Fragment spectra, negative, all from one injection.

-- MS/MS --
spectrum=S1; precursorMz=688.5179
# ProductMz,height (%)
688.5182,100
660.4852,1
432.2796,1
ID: Tentative composition C41H70NO7-. This ion alone may not settle the call. Confidence 0.57. Retention 0.6 min. Collision energy 30.
Peaks:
m/z 688.5182 C41H70NO7- (precursor)
m/z 660.4852 C39H66NO7- loss of C2H4

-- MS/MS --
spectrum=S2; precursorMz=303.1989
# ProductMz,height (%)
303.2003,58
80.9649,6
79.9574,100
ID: Tentative composition C16H31O3S-. This ion alone may not settle the call. Confidence 0.72. Retention 0.6 min. Collision energy 30.
Peaks:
m/z 303.2003 C16H31O3S- (precursor)
m/z 80.9649 HO3S-

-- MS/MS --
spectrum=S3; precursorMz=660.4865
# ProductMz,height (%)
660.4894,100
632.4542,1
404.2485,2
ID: Tentative composition C39H66NO7-. This ion alone may not settle the call. Retention 0.6 min. Collision energy 30.

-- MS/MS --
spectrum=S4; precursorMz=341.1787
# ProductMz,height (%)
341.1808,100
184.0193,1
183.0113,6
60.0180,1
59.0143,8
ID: Likely formula C18H30O4S ([M-H]-, ion C18H29O4S-). Likely class: Benzene and substituted derivatives. This scan alone may not settle the call. Confidence 0.90. Retention 0.6 min. Collision energy 30.
Peaks:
m/z 341.1808 C18H29O4S- (precursor)
m/z 184.0193 C8H8O3S-•
m/z 183.0113 C8H7O3S- loss of C10H22O
m/z 59.0143 C2H3O2-

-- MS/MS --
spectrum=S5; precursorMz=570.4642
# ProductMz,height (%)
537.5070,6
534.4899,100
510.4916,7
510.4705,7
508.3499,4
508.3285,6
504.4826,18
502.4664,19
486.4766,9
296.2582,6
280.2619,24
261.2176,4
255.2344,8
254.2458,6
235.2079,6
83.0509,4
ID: Tentatively the lipid Cer 34:2;O2 (C34H65NO3, [M+Cl]-). This ion alone may not settle the call. Confidence 0.61. Retention 0.6 min. Collision energy 30.
Peaks:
m/z 534.4899 C34H64NO3- loss of HCl
m/z 510.4916 C32H64NO3- loss of C2HCl
m/z 502.4664 C33H60NO2- loss of CH5ClO
m/z 296.2582 C18H34NO2-
m/z 255.2344 C16H31O2-
m/z 235.2079 C16H27O-
m/z 83.0509 C5H7O-

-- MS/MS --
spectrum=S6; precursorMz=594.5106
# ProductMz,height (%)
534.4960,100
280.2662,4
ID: The ion is C36H68NO5-. Much of the strong signal is not assigned to this ion. Retention 0.6 min. Collision energy 30.

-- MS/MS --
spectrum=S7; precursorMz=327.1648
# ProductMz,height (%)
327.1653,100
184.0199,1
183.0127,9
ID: Likely formula C17H28O4S ([M-H]-, ion C17H27O4S-). Likely class: Benzene and substituted derivatives. Confidence 0.99. Retention 0.6 min. Collision energy 30.
Peaks:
m/z 327.1653 C17H27O4S- (precursor)
m/z 183.0127 C8H7O3S- loss of C9H20O

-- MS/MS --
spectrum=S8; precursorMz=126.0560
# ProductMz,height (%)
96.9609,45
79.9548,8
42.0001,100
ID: The ion is C6H8NO2-. This scan alone may not settle the call. Much of the strong signal is not assigned to this ion. Retention 0.6 min. Collision energy 30.

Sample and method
Study organism: Galaxea fascicularis, Clavularia inflata
Mass spectrometer: ABI Sciex 6600 TripleTOF
Method: HILIC, negative mode
Material: whole coral holobiont
Time: 72 h
Treatment: heat stress (33 °C)
This injection: chromatography: HILIC; ACQUITY UPLC BEH Amide (100 x 2.1mm,1.7um)
Data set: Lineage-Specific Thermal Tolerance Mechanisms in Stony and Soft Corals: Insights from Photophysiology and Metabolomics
